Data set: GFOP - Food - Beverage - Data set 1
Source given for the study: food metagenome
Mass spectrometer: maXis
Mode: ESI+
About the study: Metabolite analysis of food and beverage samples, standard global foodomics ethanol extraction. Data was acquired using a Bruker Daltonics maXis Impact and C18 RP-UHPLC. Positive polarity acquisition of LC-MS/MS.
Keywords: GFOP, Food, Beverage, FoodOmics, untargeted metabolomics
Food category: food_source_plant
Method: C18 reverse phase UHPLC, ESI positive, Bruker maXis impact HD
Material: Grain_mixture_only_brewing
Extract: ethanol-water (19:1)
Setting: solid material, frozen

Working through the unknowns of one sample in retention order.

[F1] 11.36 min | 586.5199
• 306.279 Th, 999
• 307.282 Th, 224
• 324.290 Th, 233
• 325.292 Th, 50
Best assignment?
Likely formula C38H67NO3 ([M+H]+, ion C38H68NO3+).
Possible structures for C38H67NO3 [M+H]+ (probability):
- CCCCCC=CCC=CCCCCCCCC(=O)NCCOC(=O)CCCCCCCC=CCC=CCCCCC (in silico): 0.17
- CCCCCC=CCC=CCCCCCCCC(=O)N(CCO)C(=O)CCCCCCCC=CCC=CCCCCC: 0.14
- none of these: 0.69
Peak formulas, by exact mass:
- 324.290 C20H38NO2+
- 306.279 C20H36NO+

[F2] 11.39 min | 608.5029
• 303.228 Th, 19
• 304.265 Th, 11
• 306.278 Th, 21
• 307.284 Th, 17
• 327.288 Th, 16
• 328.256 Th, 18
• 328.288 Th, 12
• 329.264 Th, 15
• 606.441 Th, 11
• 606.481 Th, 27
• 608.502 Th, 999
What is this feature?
Ion formula probably C40H66NO3+. A better scan would help confirm this.

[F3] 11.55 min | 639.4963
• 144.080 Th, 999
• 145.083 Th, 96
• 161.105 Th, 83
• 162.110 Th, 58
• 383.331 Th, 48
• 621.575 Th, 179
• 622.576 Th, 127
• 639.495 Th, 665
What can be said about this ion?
Ion formula probably C41H67O5+. A better scan would help confirm this. Much of the strong signal is not assigned to this ion.

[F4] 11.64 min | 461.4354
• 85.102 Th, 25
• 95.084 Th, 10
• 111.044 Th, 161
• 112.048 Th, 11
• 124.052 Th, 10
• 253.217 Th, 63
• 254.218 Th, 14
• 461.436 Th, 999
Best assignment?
Ion formula probably C31H57O2+.
Peak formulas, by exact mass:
- 461.436 precursor
- 253.217 C16H29O2+
- 111.044 C6H7O2+
- 85.102 C6H13+

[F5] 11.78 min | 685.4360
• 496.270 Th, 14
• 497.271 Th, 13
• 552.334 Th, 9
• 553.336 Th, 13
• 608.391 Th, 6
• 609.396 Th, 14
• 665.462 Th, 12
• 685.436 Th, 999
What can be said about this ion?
Ion formula probably C42H63NaO4P+. Another ion of the same compound would help confirm this.

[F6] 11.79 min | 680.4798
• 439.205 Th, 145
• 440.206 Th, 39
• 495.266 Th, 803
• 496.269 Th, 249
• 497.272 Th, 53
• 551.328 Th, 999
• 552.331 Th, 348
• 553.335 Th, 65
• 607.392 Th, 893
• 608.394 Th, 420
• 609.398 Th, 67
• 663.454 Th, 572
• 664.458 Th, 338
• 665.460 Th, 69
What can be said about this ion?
[M+NH4]+ of C42H63O4P, probably Tris(2,4-di-tert-butylphenyl)phosphate, CC(C)(C)c1ccc(OP(=O)(Oc2ccc(C(C)(C)C)cc2C(C)(C)C)Oc2ccc(C(C)(C)C)cc2C(C)(C)C)c(C(C)(C)C)c1.
Possible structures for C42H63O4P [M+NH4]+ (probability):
- Tris(2,4-di-tert-butylphenyl)phosphate, CC(C)(C)c1ccc(OP(=O)(Oc2ccc(C(C)(C)C)cc2C(C)(C)C)Oc2ccc(C(C)(C)C)cc2C(C)(C)C)c(C(C)(C)C)c1: 0.80
- none of these: 0.20
Peak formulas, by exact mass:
- 664.458 C42H65O4P+•
- 663.454 C42H64O4P+ loss of NH3
- 607.392 C38H56O4P+ loss of C4H11N
- 551.328 C34H48O4P+
- 495.266 C30H40O4P+

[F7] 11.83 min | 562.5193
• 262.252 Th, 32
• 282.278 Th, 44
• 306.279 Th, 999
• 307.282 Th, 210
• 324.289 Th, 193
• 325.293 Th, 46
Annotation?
Likely formula C36H67NO3 ([M+H]+, ion C36H68NO3+).
Possible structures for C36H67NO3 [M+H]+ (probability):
- CCCCCC=CCC=CCCCCCCCC(=O)NCCOC(=O)CCCCCCCCCCCCCCC (in silico): 0.15
- 2-(hexadecanoylamino)ethyl (9Z,12Z)-octadeca-9,12-dienoate, CCCCCC=CCC=CCCCCCCCC(=O)OCCNC(=O)CCCCCCCCCCCCCCC: 0.03
- none of these: 0.82
Peak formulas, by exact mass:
- 324.289 C20H38NO2+
- 306.279 C20H36NO+
- 282.278 C18H36NO+

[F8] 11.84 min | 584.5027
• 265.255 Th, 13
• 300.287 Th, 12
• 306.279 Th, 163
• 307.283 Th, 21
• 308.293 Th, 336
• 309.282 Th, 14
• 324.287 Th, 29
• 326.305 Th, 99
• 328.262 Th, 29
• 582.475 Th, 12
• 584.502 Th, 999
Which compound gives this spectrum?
Ion formula probably C36H67NNaO3+. Another ion of the same compound would help confirm this.
Peak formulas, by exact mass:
- 584.502 precursor
- 328.262 C20H35NNaO+
- 326.305 C20H40NO2+
- 308.293 C20H38NO+
- 306.279 C20H36NO+

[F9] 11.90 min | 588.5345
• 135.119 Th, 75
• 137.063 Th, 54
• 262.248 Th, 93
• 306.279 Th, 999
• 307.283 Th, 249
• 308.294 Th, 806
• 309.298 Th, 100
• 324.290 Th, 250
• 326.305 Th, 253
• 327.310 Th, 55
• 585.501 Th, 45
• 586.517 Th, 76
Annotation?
Likely formula C38H69NO3 ([M+H]+, ion C38H70NO3+). Class: Fatty Acyls.
Possible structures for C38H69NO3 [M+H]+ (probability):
- CCCCCC=CCC=CCCCCCCCC(=O)NCCOC(=O)CCCCCCCC=CCCCCCCCC (in silico): 0.19
- none of these: 0.81
Peak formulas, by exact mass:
- 326.305 C20H40NO2+
- 324.290 C20H38NO2+
- 308.294 C20H38NO+
- 306.279 C20H36NO+

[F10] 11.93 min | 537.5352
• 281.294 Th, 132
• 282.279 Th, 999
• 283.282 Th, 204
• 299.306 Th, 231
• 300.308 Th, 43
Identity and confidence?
[M+H]+ of C34H68N2O2; a weak lead is N-[2-(hexadecanoylamino)ethyl]hexadecanamide, CCCCCCCCCCCCCCCC(=O)NCCNC(=O)CCCCCCCCCCCCCCC or something close to it.
Possible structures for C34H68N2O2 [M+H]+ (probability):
- N-[2-(hexadecanoylamino)ethyl]hexadecanamide, CCCCCCCCCCCCCCCC(=O)NCCNC(=O)CCCCCCCCCCCCCCC: 0.68
- none of these: 0.32
Peak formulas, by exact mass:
- 299.306 C18H39N2O+
- 282.279 C18H36NO+
- 281.294 C18H37N2+

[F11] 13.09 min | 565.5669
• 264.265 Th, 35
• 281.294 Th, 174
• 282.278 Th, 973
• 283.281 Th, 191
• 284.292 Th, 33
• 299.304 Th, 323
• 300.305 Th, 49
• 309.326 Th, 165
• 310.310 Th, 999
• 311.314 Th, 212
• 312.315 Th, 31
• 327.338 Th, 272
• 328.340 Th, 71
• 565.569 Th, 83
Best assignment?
[M+H]+ of C36H72N2O2; a weak lead is N-[2-(hexadecanoylamino)ethyl]octadecanamide, CCCCCCCCCCCCCCCCCC(=O)NCCNC(=O)CCCCCCCCCCCCCCC or something close to it.
Possible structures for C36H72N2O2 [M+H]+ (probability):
- N-[2-(hexadecanoylamino)ethyl]octadecanamide, CCCCCCCCCCCCCCCCCC(=O)NCCNC(=O)CCCCCCCCCCCCCCC: 0.64
- none of these: 0.36
Peak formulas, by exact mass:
- 565.569 precursor
- 310.310 C20H40NO+
- 309.326 C20H41N2+
- 299.304 C18H39N2O+
- 282.278 C18H36NO+
- 281.294 C18H37N2+

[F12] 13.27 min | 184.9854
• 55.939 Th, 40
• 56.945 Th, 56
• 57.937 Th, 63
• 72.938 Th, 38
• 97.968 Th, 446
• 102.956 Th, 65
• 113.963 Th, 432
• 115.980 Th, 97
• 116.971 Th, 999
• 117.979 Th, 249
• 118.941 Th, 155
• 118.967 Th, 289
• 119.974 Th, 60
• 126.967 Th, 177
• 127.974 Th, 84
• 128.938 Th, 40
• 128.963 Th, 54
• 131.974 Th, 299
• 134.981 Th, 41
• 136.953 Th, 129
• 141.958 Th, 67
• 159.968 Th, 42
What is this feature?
Likely inorganic or metal-containing ion.

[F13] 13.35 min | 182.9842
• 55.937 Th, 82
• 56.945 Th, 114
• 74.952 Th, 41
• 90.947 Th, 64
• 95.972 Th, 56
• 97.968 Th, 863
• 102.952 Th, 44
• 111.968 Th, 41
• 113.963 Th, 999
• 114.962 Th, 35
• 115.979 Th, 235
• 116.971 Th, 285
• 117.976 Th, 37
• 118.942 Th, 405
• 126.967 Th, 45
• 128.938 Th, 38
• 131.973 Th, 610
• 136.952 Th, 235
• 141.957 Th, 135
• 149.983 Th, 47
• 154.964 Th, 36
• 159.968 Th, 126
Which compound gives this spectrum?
Likely inorganic or metal-containing ion.
